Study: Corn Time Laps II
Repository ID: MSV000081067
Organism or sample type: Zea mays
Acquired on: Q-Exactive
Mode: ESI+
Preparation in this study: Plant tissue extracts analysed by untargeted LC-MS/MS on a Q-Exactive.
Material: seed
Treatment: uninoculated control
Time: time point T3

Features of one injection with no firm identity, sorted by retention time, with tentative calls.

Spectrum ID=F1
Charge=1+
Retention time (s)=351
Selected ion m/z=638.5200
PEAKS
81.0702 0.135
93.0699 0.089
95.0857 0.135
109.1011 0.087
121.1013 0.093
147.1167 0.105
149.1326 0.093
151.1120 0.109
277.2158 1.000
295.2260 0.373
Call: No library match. Ranked ion formulas (unconfirmed): C34H72NO9+, score 0.66. The first would be C34H68O9 as [M+NH4]+. Assuming C34H72NO9+: peaks explained: 295.2260 C18H31O3+, 277.2158 C18H29O2+, 151.1120 C10H15O+, 149.1326 C11H17+, 147.1167 C11H15+, 121.1013 C9H13+, 109.1011 C8H13+, 95.0857 C7H11+, 93.0699 C7H9+, 81.0702 C6H9+.

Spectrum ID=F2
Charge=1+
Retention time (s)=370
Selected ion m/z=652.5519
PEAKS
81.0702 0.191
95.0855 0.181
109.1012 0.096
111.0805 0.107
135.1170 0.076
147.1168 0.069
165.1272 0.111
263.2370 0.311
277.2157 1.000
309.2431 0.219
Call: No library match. Ranked ion formulas (unconfirmed): C39H74NO6+, score 0.75. The first would be C39H70O6 as [M+NH4]+. Assuming C39H74NO6+: assigned ions: 309.2431 C19H33O3+, 277.2157 C18H29O2+, 263.2370 C18H31O+, 165.1272 C11H17O+, 147.1168 C11H15+, 135.1170 C10H15+, 111.0805 C7H11O+, 109.1012 C8H13+, 95.0855 C7H11+, 81.0702 C6H9+.

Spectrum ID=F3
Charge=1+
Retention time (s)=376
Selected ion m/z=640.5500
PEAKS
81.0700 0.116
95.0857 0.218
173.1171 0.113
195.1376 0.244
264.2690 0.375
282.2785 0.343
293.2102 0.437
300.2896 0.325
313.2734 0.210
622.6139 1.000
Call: Ion formula probably C38H74NO6+. Estimated probability 0.51.
Peak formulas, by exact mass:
  81.0700 C6H9+
  95.0857 C7H11+
  173.1171 C9H17O3+
  195.1376 C12H19O2+
  264.2690 C18H34N+
  282.2785 C18H36NO+
  293.2102 C18H29O3+
  300.2896 C18H38NO2+
  313.2734 C19H37O3+

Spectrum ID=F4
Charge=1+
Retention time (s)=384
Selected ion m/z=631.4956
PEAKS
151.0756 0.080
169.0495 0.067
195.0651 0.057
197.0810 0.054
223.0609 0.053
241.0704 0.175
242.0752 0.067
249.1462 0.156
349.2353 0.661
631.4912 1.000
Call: Ion formula probably C35H68NO8+. What was isolated is the M+1 isotope of that ion.

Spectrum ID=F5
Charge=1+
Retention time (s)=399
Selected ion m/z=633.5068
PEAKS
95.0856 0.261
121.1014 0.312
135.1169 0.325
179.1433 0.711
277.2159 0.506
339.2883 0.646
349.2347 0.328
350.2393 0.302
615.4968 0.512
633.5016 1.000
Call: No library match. Ranked ion formulas (unconfirmed): C34H69N2O8+, score 0.48; C37H70NaO6+, score 0.29. Neutral losses: H2O to 615.4968. By mass alone: 135.1169 C10H15+, 121.1014 C9H13+, 95.0856 C7H11+.

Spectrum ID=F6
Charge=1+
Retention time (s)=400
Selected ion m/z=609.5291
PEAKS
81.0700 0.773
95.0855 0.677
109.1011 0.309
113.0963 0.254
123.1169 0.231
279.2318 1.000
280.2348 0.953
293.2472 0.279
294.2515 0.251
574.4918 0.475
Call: Ion C37H70NO5+, likely [M+NH4]+ of C37H66O5; structure open. What was isolated is the M+1 isotope of that ion. Estimated probability 0.85.

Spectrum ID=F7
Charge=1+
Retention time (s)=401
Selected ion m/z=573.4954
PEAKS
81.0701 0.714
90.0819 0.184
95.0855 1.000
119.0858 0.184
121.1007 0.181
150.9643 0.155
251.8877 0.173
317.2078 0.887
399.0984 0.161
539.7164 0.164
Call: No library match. No confident formula. By mass alone: 121.1007 C9H13+, 119.0858 C9H11+, 95.0855 C7H11+, 81.0701 C6H9+.

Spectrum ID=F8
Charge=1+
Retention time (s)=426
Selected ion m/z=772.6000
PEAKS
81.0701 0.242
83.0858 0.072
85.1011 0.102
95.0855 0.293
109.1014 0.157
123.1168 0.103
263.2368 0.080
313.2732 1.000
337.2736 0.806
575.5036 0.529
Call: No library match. No confident formula. By mass alone: 123.1168 C9H15+, 109.1014 C8H13+, 95.0855 C7H11+, 85.1011 C6H13+, 83.0858 C6H11+, 81.0701 C6H9+.

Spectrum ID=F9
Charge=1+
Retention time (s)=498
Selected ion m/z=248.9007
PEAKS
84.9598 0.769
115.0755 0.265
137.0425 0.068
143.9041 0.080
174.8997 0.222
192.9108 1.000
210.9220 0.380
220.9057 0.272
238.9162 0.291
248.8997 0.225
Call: Reads as inorganic or metal-containing ion. Estimated probability 0.80.

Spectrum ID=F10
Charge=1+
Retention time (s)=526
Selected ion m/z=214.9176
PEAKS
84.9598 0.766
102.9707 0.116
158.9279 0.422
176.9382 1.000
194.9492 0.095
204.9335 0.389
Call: Reads as inorganic or metal-containing ion. Estimated probability 0.80.
